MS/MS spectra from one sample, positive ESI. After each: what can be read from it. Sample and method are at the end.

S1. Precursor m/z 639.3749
strong (>30%): 344.1732 [C19H24N2O4+•] 468.2490 [C26H34N3O5+] 593.3334 [C33H45N4O6+]
medium (5-30%): 78.9806 138.9054 180.1023 [C10H14NO2+] 281.2192 301.1541 [C17H21N2O3+] 329.1516 343.1634 [C16H25NO7+•] 414.8656 469.2497
Identity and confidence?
Ion formula probably C35H51N4O7+. Likely class: Tetrapyrroles and derivatives. Retention time: 4.0 min.

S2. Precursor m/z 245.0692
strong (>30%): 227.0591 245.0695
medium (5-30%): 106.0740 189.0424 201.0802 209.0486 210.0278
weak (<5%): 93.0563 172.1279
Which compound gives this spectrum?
Reads as metal adduct ion. Retention time: 3.3 min.

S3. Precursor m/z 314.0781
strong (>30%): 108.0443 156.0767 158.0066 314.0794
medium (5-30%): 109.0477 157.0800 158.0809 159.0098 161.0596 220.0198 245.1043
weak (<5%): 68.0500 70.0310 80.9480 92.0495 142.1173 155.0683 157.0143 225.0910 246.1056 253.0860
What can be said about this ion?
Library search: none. Formula: undetermined. Fragments with one fitting formula: 156.0767 C6H10N3O2+, 108.0443 C6H6NO+. Retention time: 3.7 min.

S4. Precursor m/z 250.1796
strong (>30%): 87.0440 [C4H7O2+] 164.1435 [C11H18N+] 250.1798 [C15H24NO2+ precursor]
medium (5-30%): 204.1023
weak (<5%): 153.0401
Best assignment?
Likely formula C15H23NO2 ([M+H]+, ion C15H24NO2+). Retention time: 3.4 min.

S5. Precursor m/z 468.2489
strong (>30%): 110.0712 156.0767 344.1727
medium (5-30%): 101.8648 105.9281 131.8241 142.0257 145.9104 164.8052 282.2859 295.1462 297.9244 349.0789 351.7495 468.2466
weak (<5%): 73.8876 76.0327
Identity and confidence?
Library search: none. Formula candidates: C26H34N3O5+ (score 0.43, explains 49%). Fragments with one fitting formula: 156.0767 C6H10N3O2+, 110.0712 C5H8N3+. Commonly read as 110.0712 (histidine immonium), though other structures fit. Retention time: 3.6 min.

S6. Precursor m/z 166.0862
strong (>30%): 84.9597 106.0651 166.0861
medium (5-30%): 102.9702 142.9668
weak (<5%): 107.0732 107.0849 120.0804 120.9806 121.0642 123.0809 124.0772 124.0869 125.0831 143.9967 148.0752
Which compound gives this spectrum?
Likely formula C9H11NO2 ([M+H]+, ion C9H12NO2+). Retention time: 3.5 min.

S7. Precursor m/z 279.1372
strong (>30%): 204.0434 223.0750 [C15H11O2+] 237.0906 [C16H13O2+] 279.1372 [C19H19O2+ precursor]
medium (5-30%): 80.9481 81.0696 [C6H9+] 108.0442 124.0869 156.0111 199.0752 [C13H11O2+] 211.0759 [C14H11O2+] 233.0961 [C17H13O+] 251.1066 [C17H15O2+] 261.1272 [C19H17O+]
weak (<5%): 84.0331 109.1206 162.9635 176.9616 196.8153 197.0602 [C13H9O2+] 225.0922 225.9110 238.0960
Best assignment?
Likely formula C19H18O2 ([M+H]+, ion C19H19O2+). Retention time: 3.5 min.
Chance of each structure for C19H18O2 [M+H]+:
- 26% Oc1ccc2cc1-c1cc(ccc1O)CCC=CC=CC2
- 74% none of these

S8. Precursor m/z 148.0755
strong (>30%): 105.0334 [C7H5O+] 106.0652 [C7H8N+] 130.0285 148.0756 [C9H10NO+ precursor]
medium (5-30%): 91.0541 [C7H7+] 93.0697 [C7H9+] 105.0699 [C8H9+] 106.0411 [C7H6O+•] 106.0714 107.0852 107.9504 119.0856 121.0283 121.0648 [C8H9O+] 124.0145 125.9602 130.9661
weak (<5%): 56.0361
What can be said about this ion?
Ion formula C9H10NO+; adduct and structure open. Retention time: 3.5 min.
Chance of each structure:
- 11% 3-amino-3-phenylpropionic acid, NC(CC(=O)O)c1ccccc1 as [M+H-H2O]+
- 4% 3-hydroxy-3-phenylpropionitrile, N#CCC(O)c1ccccc1 as [M+H]+
- 85% none of these

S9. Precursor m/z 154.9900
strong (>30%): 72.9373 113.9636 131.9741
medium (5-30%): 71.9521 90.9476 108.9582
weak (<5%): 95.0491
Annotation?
Reads as inorganic or metal-containing ion. Retention time: 3.6 min.

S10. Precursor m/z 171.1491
strong (>30%): 72.0445 [C3H6NO+] 89.0710 [C3H9N2O+] 130.9664 148.9772 171.1495 [C9H19N2O+ precursor]
medium (5-30%): 55.0547 [C4H7+] 83.0856 [C6H11+] 89.9400 107.9504 116.9716 125.9605 139.8290 148.0181
weak (<5%): 135.8725
Best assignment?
Ion formula probably C9H19N2O+. Retention time: 4.0 min.

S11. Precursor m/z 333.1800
strong (>30%): 257.1647 [C16H21N2O+] 333.1800 [C18H25N2O4+ precursor]
medium (5-30%): 82.0197 91.8612 120.0267 120.0968 122.0146 162.0915 [C10H12NO+] 200.0606 258.1661 301.1544 [C17H21N2O3+] 302.1606
What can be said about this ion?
Ion formula probably C18H25N2O4+. Retention time: 3.9 min.

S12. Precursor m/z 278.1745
strong (>30%): 86.0964 [C5H12N+] 278.1745 [C16H24NO3+ precursor]
medium (5-30%): 80.9480 168.1383 [C10H18NO+] 204.0437
weak (<5%): 108.0441 112.0755 [C6H10NO+] 124.0865 149.0598 156.0113 165.8678 218.9482
Best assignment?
[M+H]+ of C16H23NO3, probably O=C(CCCCc1ccc(O)c(O)c1)N1CCCCC1. Likely class: Piperidines. Retention time: 4.1 min.
Chance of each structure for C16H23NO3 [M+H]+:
- 77% O=C(CCCCc1ccc(O)c(O)c1)N1CCCCC1
- 23% none of these

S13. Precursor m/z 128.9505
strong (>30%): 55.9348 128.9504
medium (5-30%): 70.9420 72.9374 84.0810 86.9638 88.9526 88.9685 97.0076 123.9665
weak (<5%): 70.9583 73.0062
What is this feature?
Reads as inorganic or metal-containing ion. Retention time: 3.5 min.

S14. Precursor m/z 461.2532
strong (>30%): 71.0494 [C4H7O+] 99.0440 [C5H7O2+] 247.1692 [C16H23O2+]
medium (5-30%): 69.0701 [C5H9+] 95.0856 [C7H11+] 119.0855 [C9H11+] 125.0600 [C7H9O2+] 135.0804 [C9H11O+] 145.1010 [C11H13+] 147.1170 [C11H15+] 159.1171 [C12H15+] 169.1021 171.1169 [C13H15+] 183.1170 [C14H15+] 185.1325 [C14H17+] 187.1102 187.1480 [C14H19+] 195.1165 [C15H15+] 197.1328 [C15H17+] 205.1224 [C13H17O2+] 225.1277 [C16H17O+] 229.1587 [C16H21O+] 235.1490 239.1433 [C17H19O+] 243.1396 267.1381 [C18H19O2+] 269.1537 [C18H21O2+] 407.2215 [C26H31O4+]
What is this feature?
Likely formula C26H36O7 ([M+H]+, ion C26H37O7+). Retention time: 4.0 min.

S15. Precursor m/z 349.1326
strong (>30%): 106.0651 [C7H8N+] 108.0443 [C6H6NO+] 124.0868 [C6H10N3+] 164.1070 [C10H14NO+] 178.0861 [C10H12NO2+] 204.0437 226.0531 [C10H12NO3S+] 349.1317 [C16H21N4O3S+ precursor]
medium (5-30%): 71.0494 [C4H7O+] 96.0443 [C5H6NO+] 120.0441 [C7H6NO+] 120.0806 [C8H10N+] 122.0709 [C6H8N3+] 124.0391 [C6H6NO2+] 133.0648 [C9H9O+] 136.0393 [C7H6NO2+] 163.0990 [C10H13NO+•] 225.1141 227.1288 [C13H15N4+] 291.0914 [C13H15N4O2S+]
weak (<5%): 168.0118 [C7H6NO2S+] 179.0888 205.0467
What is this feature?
Tentatively Cc1cc(C)nc(NS(=O)(=O)c2ccc(NC(=O)C(C)C)cc2)n1 or a related isomer (C16H20N4O3S, [M+H]+). Likely class: Benzene and substituted derivatives. Retention time: 3.5 min.

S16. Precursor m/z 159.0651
strong (>30%): 99.0441 [C5H7O2+] 117.9592
medium (5-30%): 55.9347 72.9373 90.9765 94.9432 125.0023 128.9505 131.0855 131.9741 147.1392 159.0653 [C7H11O4+ precursor]
Annotation?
Likely formula C7H10O4 ([M+H]+, ion C7H11O4+). Retention time: 3.6 min.
Chance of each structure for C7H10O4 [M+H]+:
- 9% [(2R,3S)-2-methyl-5-oxooxolan-3-yl] acetate, CC(=O)OC1CC(=O)OC1C
- 6% 4,6-dioxoheptanoic acid, CC(=O)CC(=O)CCC(=O)O
- 3% methyl 2-methyl-5-oxooxolane-2-carboxylate, COC(=O)C1(C)CCC(=O)O1
- 82% none of these

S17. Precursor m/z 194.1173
strong (>30%): 135.0439 [C8H7O2+] 194.1173 [C11H16NO2+ precursor]
medium (5-30%): 58.0655 [C3H8N+]
weak (<5%): 71.9521 107.0491 111.9681 136.0477 163.0388 165.0907
What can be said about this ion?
Likely formula C11H16NO2 ([M]+, ion C11H16NO2+). Retention time: 3.6 min.
Chance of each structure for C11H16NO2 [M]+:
- 53% (4-carboxyphenyl)methyl-trimethylazanium, C[N+](C)(C)Cc1ccc(C(=O)O)cc1
- 6% (3-carboxyphenyl)methyl-trimethylazanium, C[N+](C)(C)Cc1cccc(C(=O)O)c1
- 41% none of these

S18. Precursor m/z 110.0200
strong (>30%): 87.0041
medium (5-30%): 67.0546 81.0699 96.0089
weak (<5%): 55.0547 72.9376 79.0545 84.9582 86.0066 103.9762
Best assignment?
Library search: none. Formula: undetermined. Retention time: 3.7 min.

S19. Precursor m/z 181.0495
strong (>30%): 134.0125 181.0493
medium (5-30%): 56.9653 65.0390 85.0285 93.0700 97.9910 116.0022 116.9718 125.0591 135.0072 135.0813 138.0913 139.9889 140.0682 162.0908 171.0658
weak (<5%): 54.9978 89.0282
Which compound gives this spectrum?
Ion formula C9H9O4+; adduct and structure open. A better scan would help confirm this. Retention time: 3.8 min.

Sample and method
Species: Homo sapiens
Instrument: Q Exactive
This injection: material: stool; extract: ethanol-water (9:1); time: visit 2; treatment: sleep restriction/sleep loss; method: C18 reverse phase, positive mode, Q Exactive
Study: ONR Primary - Stool
